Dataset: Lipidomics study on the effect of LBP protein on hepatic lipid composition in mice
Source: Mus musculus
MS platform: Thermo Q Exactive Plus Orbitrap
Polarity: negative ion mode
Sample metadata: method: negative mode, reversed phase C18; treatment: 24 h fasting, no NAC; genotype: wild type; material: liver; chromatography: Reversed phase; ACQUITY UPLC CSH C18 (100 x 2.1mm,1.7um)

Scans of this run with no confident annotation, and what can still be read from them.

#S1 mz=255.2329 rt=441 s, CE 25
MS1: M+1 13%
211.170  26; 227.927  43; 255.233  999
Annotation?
Composition C16H31O2-; not identified further. May be an in-source fragment.

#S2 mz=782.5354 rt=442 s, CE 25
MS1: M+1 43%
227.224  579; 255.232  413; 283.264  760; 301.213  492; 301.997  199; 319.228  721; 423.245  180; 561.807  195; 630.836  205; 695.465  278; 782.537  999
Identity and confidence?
Tentatively the lipid PE 38:4;O (C43H78NO9P, [M-H]-). Estimated probability 0.51.
Peaks: 782.537 C43H77NO9P- precursor | 695.465 C39H68O8P- (loss of C4H9NO) | 319.228 C20H31O3- | 283.264 C18H35O2- | 255.232 C16H31O2-

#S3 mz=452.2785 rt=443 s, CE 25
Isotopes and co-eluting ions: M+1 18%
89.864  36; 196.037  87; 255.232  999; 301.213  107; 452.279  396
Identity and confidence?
Likely the lipid LPE 16:0 (C21H44NO7P, [M-H]-). Estimated probability 0.79.
Peaks: 452.279 C21H43NO7P- precursor | 255.232 C16H31O2- (loss of C5H12NO5P)

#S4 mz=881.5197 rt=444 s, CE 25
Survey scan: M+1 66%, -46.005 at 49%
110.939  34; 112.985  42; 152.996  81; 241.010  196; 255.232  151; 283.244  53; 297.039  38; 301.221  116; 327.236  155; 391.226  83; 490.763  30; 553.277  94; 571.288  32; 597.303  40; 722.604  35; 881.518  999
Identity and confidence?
Composition C47H78O13P-; not identified further.

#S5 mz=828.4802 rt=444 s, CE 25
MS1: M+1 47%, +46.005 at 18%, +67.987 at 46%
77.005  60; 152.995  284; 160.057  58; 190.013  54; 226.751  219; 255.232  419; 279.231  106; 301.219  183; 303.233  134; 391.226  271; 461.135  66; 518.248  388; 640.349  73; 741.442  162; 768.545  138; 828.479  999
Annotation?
Composition C44H72NNaO10P-; not identified further. Another ion of the same compound would help confirm this.

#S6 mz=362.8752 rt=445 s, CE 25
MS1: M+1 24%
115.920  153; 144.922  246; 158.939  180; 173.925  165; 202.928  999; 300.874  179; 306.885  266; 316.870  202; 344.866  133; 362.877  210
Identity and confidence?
Reads as inorganic or metal-containing ion. Estimated probability 0.80.

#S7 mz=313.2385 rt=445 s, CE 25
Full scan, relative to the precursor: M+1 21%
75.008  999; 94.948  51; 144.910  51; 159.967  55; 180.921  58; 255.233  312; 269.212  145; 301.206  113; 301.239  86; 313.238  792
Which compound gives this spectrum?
Likely formula C18H34O4 ([M-H]-, ion C18H33O4-).

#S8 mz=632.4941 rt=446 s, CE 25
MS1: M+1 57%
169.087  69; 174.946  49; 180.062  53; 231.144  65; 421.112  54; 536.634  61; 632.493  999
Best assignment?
Best ion formula, uncertain: C35H70NO6S-. This scan alone may not settle the call.

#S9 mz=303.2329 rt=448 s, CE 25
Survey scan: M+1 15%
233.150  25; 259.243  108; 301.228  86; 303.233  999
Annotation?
Best ion formula, uncertain: C20H31O2-. May be an in-source fragment.

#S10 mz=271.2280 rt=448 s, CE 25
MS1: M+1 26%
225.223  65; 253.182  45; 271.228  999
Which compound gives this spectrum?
Composition C16H31O3-; not identified further. Likely class: Fatty Acyls. This scan alone may not settle the call. Estimated probability 0.98.
Peaks: 271.228 C16H31O3- precursor | 225.223 C15H29O- (loss of CH2O2)

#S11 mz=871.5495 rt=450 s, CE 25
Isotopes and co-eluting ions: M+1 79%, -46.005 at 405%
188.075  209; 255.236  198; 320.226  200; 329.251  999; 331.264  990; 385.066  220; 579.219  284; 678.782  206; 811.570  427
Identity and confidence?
Best ion formula, uncertain: C50H80O10P-.

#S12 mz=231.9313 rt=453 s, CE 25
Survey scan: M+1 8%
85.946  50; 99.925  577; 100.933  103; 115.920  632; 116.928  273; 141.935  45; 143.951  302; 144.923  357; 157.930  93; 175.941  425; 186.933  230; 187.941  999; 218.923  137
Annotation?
Reads as inorganic or metal-containing ion. Estimated probability 0.80.

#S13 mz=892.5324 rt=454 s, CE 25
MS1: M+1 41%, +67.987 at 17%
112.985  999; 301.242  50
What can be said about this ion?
Best ion formula, uncertain: C46H80NNaO12P-. Another ion of the same compound would help confirm this. Estimated probability 0.60.
Peaks: 112.985 C2H2NaO4-

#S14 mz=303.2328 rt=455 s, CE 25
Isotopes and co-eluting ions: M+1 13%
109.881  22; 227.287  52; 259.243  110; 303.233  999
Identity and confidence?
Best ion formula, uncertain: C20H31O2-. May be an in-source fragment. Estimated probability 0.89.
Peaks: 303.233 C20H31O2- precursor | 259.243 C19H31- (loss of CO2)

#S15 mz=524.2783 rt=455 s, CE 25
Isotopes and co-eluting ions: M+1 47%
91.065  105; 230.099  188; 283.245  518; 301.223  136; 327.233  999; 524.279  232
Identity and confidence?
Tentatively the lipid LPE 22:6 (C27H44NO7P, [M-H]-). Estimated probability 0.64.
Peaks: 524.279 C27H43NO7P- precursor | 327.233 C22H31O2- (loss of C5H12NO5P)

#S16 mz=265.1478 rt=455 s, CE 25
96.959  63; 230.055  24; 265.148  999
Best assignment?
Reads as inorganic or metal-containing ion. This scan alone may not settle the call. Estimated probability 0.78.
